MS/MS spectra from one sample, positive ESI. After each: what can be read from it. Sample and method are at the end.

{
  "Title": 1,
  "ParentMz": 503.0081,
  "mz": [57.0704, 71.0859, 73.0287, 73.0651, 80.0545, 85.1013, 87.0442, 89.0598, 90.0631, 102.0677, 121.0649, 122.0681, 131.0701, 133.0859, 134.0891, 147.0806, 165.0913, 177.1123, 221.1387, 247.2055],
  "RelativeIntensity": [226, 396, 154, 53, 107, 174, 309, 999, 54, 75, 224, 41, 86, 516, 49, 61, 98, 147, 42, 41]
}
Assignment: Low-mass fragments fit 165.0913 C10H13O2+, 133.0859 C6H13O3+, 131.0701 C6H11O3+, 121.0649 C8H9O+, 89.0598 C4H9O2+, 87.0442 C4H7O2+, 85.1013 C6H13+, 73.0651 C4H9O+, 73.0287 C3H5O2+, 71.0859 C5H11+, 57.0704 C4H9+. Observed at 395 s.

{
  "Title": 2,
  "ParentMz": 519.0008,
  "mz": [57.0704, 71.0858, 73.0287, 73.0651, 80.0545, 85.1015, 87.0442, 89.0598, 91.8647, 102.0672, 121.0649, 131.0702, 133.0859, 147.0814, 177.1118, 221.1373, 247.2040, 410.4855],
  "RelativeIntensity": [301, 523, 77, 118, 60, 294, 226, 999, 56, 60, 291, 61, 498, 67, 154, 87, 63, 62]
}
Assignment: Formula candidates: C15H21BrClN2O11+ 0.16. Low-mass fragments fit 133.0859 C6H13O3+, 131.0702 C6H11O3+, 121.0649 C8H9O+, 89.0598 C4H9O2+, 87.0442 C4H7O2+, 85.1015 C6H13+, 73.0651 C4H9O+, 73.0287 C3H5O2+, 71.0858 C5H11+, 57.0704 C4H9+. Observed at 398 s.

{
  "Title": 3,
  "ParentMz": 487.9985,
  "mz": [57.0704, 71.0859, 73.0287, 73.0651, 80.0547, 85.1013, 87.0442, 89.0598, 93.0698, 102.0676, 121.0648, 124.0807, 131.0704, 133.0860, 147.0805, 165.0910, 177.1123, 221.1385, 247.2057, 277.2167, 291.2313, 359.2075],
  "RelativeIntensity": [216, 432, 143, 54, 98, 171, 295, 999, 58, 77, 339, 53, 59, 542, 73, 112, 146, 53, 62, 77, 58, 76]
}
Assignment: Low-mass fragments fit 165.0910 C10H13O2+, 133.0860 C6H13O3+, 131.0704 C6H11O3+, 121.0648 C8H9O+, 93.0698 C7H9+, 89.0598 C4H9O2+, 87.0442 C4H7O2+, 85.1013 C6H13+, 73.0651 C4H9O+, 73.0287 C3H5O2+, 71.0859 C5H11+. Observed at 394 s.

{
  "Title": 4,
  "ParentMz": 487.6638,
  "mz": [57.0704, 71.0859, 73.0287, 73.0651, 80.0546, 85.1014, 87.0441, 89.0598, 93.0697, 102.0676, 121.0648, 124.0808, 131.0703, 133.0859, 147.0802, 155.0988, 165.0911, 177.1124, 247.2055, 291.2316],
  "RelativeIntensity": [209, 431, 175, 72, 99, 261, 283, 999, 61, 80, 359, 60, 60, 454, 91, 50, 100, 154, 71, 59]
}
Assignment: Low-mass fragments fit 165.0911 C10H13O2+, 147.0802 C10H11O+, 133.0859 C6H13O3+, 131.0703 C6H11O3+, 121.0648 C8H9O+, 93.0697 C7H9+, 89.0598 C4H9O2+, 87.0441 C4H7O2+, 85.1014 C6H13+, 73.0651 C4H9O+, 73.0287 C3H5O2+, 71.0859 C5H11+. Observed at 395 s.

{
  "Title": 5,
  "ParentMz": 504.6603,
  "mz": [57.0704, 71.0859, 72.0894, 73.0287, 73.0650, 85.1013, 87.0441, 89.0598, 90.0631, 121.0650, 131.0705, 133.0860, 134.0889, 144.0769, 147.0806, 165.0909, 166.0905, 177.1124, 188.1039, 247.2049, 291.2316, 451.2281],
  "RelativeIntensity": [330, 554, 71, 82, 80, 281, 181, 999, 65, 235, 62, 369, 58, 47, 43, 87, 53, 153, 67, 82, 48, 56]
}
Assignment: Low-mass fragments fit 133.0860 C6H13O3+, 131.0705 C6H11O3+, 121.0650 C8H9O+, 89.0598 C4H9O2+, 87.0441 C4H7O2+, 85.1013 C6H13+, 73.0650 C4H9O+, 73.0287 C3H5O2+, 71.0859 C5H11+. Observed at 396 s.

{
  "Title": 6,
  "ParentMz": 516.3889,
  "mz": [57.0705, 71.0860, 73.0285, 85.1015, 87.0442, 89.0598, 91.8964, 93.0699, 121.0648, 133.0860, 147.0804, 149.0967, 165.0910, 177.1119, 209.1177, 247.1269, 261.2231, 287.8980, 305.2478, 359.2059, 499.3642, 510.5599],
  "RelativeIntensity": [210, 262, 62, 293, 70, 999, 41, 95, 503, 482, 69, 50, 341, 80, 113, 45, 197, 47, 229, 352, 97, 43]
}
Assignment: Tentatively CCCCCCCCCCc1ccc(OCCOCCOCCOCCOCCOCCO)cc1 or a related isomer (C28H50O7, [M+NH4]+). Observed at 427 s.
Fragment ions: 499.3642: C28H51O7+ loss of NH3 | 359.2059: C18H31O7+ loss of C10H23N | 209.1177: C12H17O3+ | 165.0910: C10H13O2+ | 149.0967: C10H13O+ | 147.0804: C10H11O+ | 121.0648: C8H9O+ | 93.0699: C7H9+ | 87.0442: C4H7O2+ | 85.1015: C6H13+ | 73.0285: C3H5O2+ | 71.0860: C5H11+ | 57.0705: C4H9+
Possible structures for C28H50O7 [M+NH4]+ (probability): CCCCCCCCCCc1ccc(OCCOCCOCCOCCOCCOCCO)cc1 30% | CCCCCCCC(C)(C)c1ccc(OCCOCCOCCOCCOCCOCCO)cc1 (in silico) 3% | something else 67%

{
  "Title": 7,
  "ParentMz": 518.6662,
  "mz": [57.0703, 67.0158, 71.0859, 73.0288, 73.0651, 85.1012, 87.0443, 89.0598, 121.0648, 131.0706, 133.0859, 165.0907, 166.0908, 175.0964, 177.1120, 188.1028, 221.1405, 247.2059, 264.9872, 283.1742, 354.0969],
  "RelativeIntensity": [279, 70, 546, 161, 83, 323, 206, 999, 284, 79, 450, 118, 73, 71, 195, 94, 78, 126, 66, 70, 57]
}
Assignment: Low-mass fragments fit 133.0859 C6H13O3+, 131.0706 C6H11O3+, 121.0648 C8H9O+, 89.0598 C4H9O2+, 87.0443 C4H7O2+, 85.1012 C6H13+, 73.0651 C4H9O+, 73.0288 C3H5O2+, 71.0859 C5H11+, 57.0703 C4H9+. Observed at 397 s.

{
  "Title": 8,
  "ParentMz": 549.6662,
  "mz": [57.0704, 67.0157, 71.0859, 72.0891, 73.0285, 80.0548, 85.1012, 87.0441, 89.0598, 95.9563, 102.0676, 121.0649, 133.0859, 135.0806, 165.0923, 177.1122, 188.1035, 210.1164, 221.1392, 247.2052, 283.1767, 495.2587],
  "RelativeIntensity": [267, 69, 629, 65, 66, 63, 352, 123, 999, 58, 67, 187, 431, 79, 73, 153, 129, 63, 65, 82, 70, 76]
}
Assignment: Low-mass fragments fit 135.0806 C9H11O+, 133.0859 C6H13O3+, 121.0649 C8H9O+, 89.0598 C4H9O2+, 87.0441 C4H7O2+, 85.1012 C6H13+, 73.0285 C3H5O2+, 71.0859 C5H11+. Observed at 394 s.

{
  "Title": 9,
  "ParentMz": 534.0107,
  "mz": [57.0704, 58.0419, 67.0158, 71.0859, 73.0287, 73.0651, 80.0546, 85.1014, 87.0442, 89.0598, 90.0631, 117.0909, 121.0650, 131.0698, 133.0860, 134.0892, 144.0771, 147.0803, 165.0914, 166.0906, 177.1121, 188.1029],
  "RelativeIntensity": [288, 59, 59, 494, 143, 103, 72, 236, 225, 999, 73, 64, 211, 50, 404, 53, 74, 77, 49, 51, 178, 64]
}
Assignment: Low-mass fragments fit 144.0771 C5H10N3O2+, 133.0860 C6H13O3+, 121.0650 C8H9O+, 117.0909 C6H13O2+, 89.0598 C4H9O2+, 87.0442 C4H7O2+, 85.1014 C6H13+, 73.0651 C4H9O+, 73.0287 C3H5O2+, 71.0859 C5H11+, 57.0704 C4H9+. Observed at 394 s.

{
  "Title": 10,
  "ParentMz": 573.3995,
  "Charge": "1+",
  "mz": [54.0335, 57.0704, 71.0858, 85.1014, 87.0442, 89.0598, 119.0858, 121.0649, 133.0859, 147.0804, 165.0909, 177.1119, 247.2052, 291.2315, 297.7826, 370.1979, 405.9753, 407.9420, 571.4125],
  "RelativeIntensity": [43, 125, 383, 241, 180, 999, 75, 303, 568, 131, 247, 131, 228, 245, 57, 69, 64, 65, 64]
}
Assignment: Tentatively CCCCCCCCCc1ccc(OCCOCCOCCOCCOCCOCCOCCOCCO)cc1 or a related isomer (C31H56O9, [M+H]+). Likely class: Phenol ethers. Observed at 415 s.
Fragment ions: 291.2315: C19H31O2+ | 247.2052: C17H27O+ | 165.0909: C10H13O2+ | 147.0804: C10H11O+ | 121.0649: C8H9O+ | 119.0858: C9H11+ | 87.0442: C4H7O2+ | 85.1014: C6H13+ | 71.0858: C5H11+ | 57.0704: C4H9+
Possible structures for C31H56O9 [M+H]+ (probability): CCCCCCCCCc1ccc(OCCOCCOCCOCCOCCOCCOCCOCCO)cc1 36% | CCCCCCC(C)(C)c1ccc(OCCOCCOCCOCCOCCOCCOCCOCCO)cc1 4% | CCCCC(CCCC)c1ccc(OCCOCCOCCOCCOCCOCCOCCOCCO)cc1 3% | something else 57%

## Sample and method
Source given for the study: environmental samples
MS platform: Q Exactive
Sample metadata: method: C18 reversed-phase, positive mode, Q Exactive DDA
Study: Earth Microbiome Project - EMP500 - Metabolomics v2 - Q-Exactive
